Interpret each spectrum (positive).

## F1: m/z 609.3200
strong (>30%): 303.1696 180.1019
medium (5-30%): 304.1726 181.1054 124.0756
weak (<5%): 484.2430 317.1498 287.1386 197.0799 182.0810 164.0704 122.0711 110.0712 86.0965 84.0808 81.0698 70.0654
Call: Best ion formula, uncertain: C33H43N4O7+. The selected precursor is its M+2 isotope peak. RT 3.5 min.

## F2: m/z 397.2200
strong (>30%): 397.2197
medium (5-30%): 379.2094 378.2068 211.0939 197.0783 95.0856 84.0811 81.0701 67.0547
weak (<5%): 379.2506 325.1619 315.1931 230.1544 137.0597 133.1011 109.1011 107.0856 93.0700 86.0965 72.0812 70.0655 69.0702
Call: Mass differences fit H2O to 379.2094. Fragments with one fitting formula: 133.1011 C10H13+, 109.1011 C8H13+, 107.0856 C8H11+, 95.0856 C7H11+, 93.0700 C7H9+, 86.0965 C5H12N+, 84.0811 C5H10N+, 81.0701 C6H9+, 72.0812 C4H10N+, 70.0655 C4H8N+, 69.0702 C5H9+, 67.0547 C5H7+. Commonly read as 86.0965 (leucine or isoleucine immonium), 84.0811 (lysine or pipecolate immonium), 70.0655 (proline immonium), though other structures fit. No formula scored well. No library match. RT 3.5 min.

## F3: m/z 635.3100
strong (>30%): 462.2019 [C26H28N3O5+ loss of C8H15NO3] 339.1335 [C19H19N2O4+] 338.1246 [C16H20NO7+] 337.1176 [C19H17N2O4+] 297.1240 [C17H17N2O3+] 180.1016 [C10H14NO2+] 166.0862 [C9H12NO2+] 124.0758 [C7H10NO+] 86.0965 [C5H12N+]
medium (5-30%): 603.2792 [C33H39N4O7+ loss of CH4O] 478.1946 [C26H28N3O6+ loss of C8H15NO2] 371.1600 [C20H23N2O5+] 309.1218 [C18H17N2O3+] 303.1691 [C17H23N2O3+] 298.1278 182.0815 [C9H12NO3+] 164.0701 [C9H10NO2+] 148.0039 120.0808 [C8H10N+] 84.0809 [C5H10N+] 72.0811 [C4H10N+] 70.0655 [C4H8N+]
Call: Likely formula C34H42N4O8 ([M+H]+, ion C34H43N4O8+). RT 3.4 min.
Candidates for C34H42N4O8 [M+H]+, with the chance of each: CCC1=C(C)C(Cc2[nH]c(C3c4[nH]c(CC5NC(=O)C(C)=C5CCO)c(C)c4C(=O)C3C(=O)OC)c(CCC(=O)O)c2C)NC1=O (in silico) (12%) | something else (88%)

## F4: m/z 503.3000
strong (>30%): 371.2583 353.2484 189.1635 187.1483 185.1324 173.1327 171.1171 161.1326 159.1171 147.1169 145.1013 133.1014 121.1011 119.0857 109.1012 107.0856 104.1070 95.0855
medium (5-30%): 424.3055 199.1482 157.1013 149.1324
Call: Mass differences fit C5H8O4 to 371.2583. Fragments with one fitting formula: 173.1327 C13H17+, 171.1171 C13H15+, 161.1326 C12H17+, 159.1171 C12H15+, 157.1013 C12H13+, 149.1324 C11H17+, 147.1169 C11H15+, 145.1013 C11H13+, 133.1014 C10H13+, 119.0857 C9H11+, 109.1012 C8H13+, 107.0856 C8H11+, 104.1070 C5H14NO+, 95.0855 C7H11+. Commonly read as 104.1070 (choline), though other structures fit. No formula scored well. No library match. RT 3.7 min.

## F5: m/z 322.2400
strong (>30%): 322.2375 [C19H32NO3+ precursor]
medium (5-30%): 277.1801 [C17H25O3+ loss of C2H7N] 259.1687 [C17H23O2+ loss of C2H9NO] 121.1012 119.0853 [C9H11+] 109.1013 [C8H13+] 107.0855 [C8H11+] 95.0855 [C7H11+] 93.0702 [C7H9+] 84.0810 [C5H10N+] 81.0702 [C6H9+] 69.0702 [C5H9+] 67.0547 [C5H7+]
weak (<5%): 305.1740 287.1629 145.1010 [C11H13+ loss of C8H19NO3] 137.0598 [C8H9O2+ loss of C11H23NO] 135.0800 [C9H11O+ loss of C10H21NO2] 123.1168 [C9H15+ loss of C10H17NO3] 109.0648 [C7H9O+] 105.0700 [C8H9+] 95.0490 [C6H7O+]
Call: Best ion formula, uncertain: C19H32NO3+. RT 3.3 min.

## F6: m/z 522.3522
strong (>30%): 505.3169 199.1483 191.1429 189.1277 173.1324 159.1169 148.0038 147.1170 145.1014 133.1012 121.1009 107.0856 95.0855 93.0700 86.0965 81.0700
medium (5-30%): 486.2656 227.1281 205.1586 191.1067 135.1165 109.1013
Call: Fragments with one fitting formula: 173.1324 C13H17+, 159.1169 C12H15+, 147.1170 C11H15+, 145.1014 C11H13+, 135.1165 C10H15+, 133.1012 C10H13+, 109.1013 C8H13+, 107.0856 C8H11+, 95.0855 C7H11+, 93.0700 C7H9+, 86.0965 C5H12N+, 81.0700 C6H9+. Commonly read as 86.0965 (leucine or isoleucine immonium), though other structures fit. Tentative formulas, best first: C26H53NO7P+ (score 0.10, explains 96%). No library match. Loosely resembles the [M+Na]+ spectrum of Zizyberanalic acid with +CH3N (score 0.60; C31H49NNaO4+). RT 3.5 min.

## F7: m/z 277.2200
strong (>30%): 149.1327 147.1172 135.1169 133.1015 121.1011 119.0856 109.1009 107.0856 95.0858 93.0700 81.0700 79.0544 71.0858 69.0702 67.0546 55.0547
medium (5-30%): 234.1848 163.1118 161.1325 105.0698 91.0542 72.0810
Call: Fragments with one fitting formula: 72.0810 C4H10N+, 71.0858 C5H11+, 69.0702 C5H9+, 67.0546 C5H7+, 55.0547 C4H7+. No formula scored well. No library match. RT 3.7 min.

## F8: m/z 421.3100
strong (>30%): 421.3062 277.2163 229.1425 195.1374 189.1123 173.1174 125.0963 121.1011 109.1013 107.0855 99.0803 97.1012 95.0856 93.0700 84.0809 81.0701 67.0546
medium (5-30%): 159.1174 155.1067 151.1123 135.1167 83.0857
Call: Fragments with one fitting formula: 159.1174 C12H15+, 151.1123 C10H15O+, 135.1167 C10H15+, 109.1013 C8H13+, 107.0855 C8H11+, 97.1012 C7H13+, 95.0856 C7H11+, 93.0700 C7H9+, 84.0809 C5H10N+, 83.0857 C6H11+, 81.0701 C6H9+, 67.0546 C5H7+. Commonly read as 84.0809 (lysine or pipecolate immonium), though other structures fit. No formula scored well. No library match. RT 3.6 min.

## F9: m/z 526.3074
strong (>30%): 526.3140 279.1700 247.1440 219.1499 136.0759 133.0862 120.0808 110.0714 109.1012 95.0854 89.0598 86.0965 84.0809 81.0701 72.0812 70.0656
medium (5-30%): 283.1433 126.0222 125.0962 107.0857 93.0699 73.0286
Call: Fragments with one fitting formula: 120.0808 C8H10N+, 109.1012 C8H13+, 107.0857 C8H11+, 95.0854 C7H11+, 93.0699 C7H9+, 89.0598 C4H9O2+, 86.0965 C5H12N+, 84.0809 C5H10N+, 81.0701 C6H9+, 73.0286 C3H5O2+, 72.0812 C4H10N+, 70.0656 C4H8N+. Commonly read as 120.0808 (phenylalanine immonium), 89.0598 (polyethylene glycol unit), 86.0965 (leucine or isoleucine immonium), though other structures fit. No formula scored well. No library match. RT 3.3 min.

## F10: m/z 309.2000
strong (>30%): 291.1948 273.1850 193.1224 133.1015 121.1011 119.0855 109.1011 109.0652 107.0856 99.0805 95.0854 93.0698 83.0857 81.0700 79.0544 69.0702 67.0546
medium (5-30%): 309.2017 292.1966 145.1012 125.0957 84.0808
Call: Fragments with one fitting formula: 145.1012 C11H13+, 133.1015 C10H13+, 119.0855 C9H11+, 109.1011 C8H13+, 107.0856 C8H11+, 95.0854 C7H11+, 93.0698 C7H9+, 84.0808 C5H10N+, 83.0857 C6H11+, 81.0700 C6H9+, 79.0544 C6H7+, 69.0702 C5H9+, 67.0546 C5H7+. Commonly read as 84.0808 (lysine or pipecolate immonium), though other structures fit. No formula scored well. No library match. RT 3.6 min.

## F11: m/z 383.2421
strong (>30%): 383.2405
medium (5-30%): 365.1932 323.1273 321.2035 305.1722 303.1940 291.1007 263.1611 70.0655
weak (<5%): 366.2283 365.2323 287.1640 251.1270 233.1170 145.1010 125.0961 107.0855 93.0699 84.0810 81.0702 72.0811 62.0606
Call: Mass differences fit H2O to 365.2323. Fragments with one fitting formula: 145.1010 C11H13+, 107.0855 C8H11+, 93.0699 C7H9+, 84.0810 C5H10N+, 81.0702 C6H9+, 72.0811 C4H10N+, 70.0655 C4H8N+, 62.0606 C2H8NO+. Commonly read as 84.0810 (lysine or pipecolate immonium), 70.0655 (proline immonium), though other structures fit. No formula scored well. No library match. RT 3.4 min.

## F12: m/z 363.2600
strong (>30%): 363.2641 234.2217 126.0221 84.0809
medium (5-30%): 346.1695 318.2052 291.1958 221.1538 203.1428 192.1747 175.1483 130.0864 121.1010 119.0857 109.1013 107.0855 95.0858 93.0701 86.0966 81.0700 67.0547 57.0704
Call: Fragments with one fitting formula: 119.0857 C9H11+, 109.1013 C8H13+, 107.0855 C8H11+, 95.0858 C7H11+, 93.0701 C7H9+, 86.0966 C5H12N+, 84.0809 C5H10N+, 81.0700 C6H9+, 67.0547 C5H7+, 57.0704 C4H9+. Commonly read as 86.0966 (leucine or isoleucine immonium), 84.0809 (lysine or pipecolate immonium), though other structures fit. No formula scored well. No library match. RT 3.4 min.

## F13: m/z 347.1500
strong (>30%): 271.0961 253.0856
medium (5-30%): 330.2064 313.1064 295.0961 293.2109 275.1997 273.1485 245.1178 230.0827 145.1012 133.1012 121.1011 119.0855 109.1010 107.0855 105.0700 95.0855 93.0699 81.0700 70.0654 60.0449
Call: Mass differences fit C2H2O3 to 273.1485. Fragments with one fitting formula: 145.1012 C11H13+, 133.1012 C10H13+, 119.0855 C9H11+, 109.1010 C8H13+, 107.0855 C8H11+, 105.0700 C8H9+, 95.0855 C7H11+, 93.0699 C7H9+, 81.0700 C6H9+, 70.0654 C4H8N+, 60.0449 C2H6NO+. Tentative formulas, best first: C20H19N4O2+ (score 0.48, explains 81%). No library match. RT 3.3 min.

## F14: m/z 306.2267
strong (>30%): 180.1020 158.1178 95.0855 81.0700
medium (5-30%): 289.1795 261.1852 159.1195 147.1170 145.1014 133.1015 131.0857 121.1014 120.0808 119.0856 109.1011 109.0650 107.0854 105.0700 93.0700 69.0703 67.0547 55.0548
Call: Fragments with one fitting formula: 147.1170 C11H15+, 145.1014 C11H13+, 133.1015 C10H13+, 131.0857 C10H11+, 120.0808 C8H10N+, 119.0856 C9H11+, 109.1011 C8H13+, 107.0854 C8H11+, 105.0700 C8H9+, 95.0855 C7H11+, 93.0700 C7H9+, 81.0700 C6H9+, 69.0703 C5H9+, 67.0547 C5H7+, 55.0548 C4H7+. Commonly read as 120.0808 (phenylalanine immonium), though other structures fit. Tentative formulas, best first: C15H32NO5+ (score 0.36, explains 79%). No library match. RT 3.5 min.

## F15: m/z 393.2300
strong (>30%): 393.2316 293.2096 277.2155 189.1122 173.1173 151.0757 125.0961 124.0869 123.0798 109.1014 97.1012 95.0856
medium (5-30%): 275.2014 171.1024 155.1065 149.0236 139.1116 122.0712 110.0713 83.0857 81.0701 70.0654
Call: Fragments with one fitting formula: 171.1024 C9H15O3+, 109.1014 C8H13+, 97.1012 C7H13+, 95.0856 C7H11+, 83.0857 C6H11+, 81.0701 C6H9+, 70.0654 C4H8N+. Commonly read as 70.0654 (proline immonium), though other structures fit. No formula scored well. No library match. RT 3.6 min.

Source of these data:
Organism or sample type: Mus musculus
Acquired on: Q Exactive
Preparation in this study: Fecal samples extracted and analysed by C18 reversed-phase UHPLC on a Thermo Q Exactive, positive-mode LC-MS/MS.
This injection: material: feces; method: C18 RP UHPLC, Q Exactive, positive mode; medium: regular chow diet; time: before sleep disruption; strain: C57BL/6N; treatment: sleep disruption; latitude and longitude as deposited: 42.06 N, 87.67 W
Dataset: ONR MouseStudy
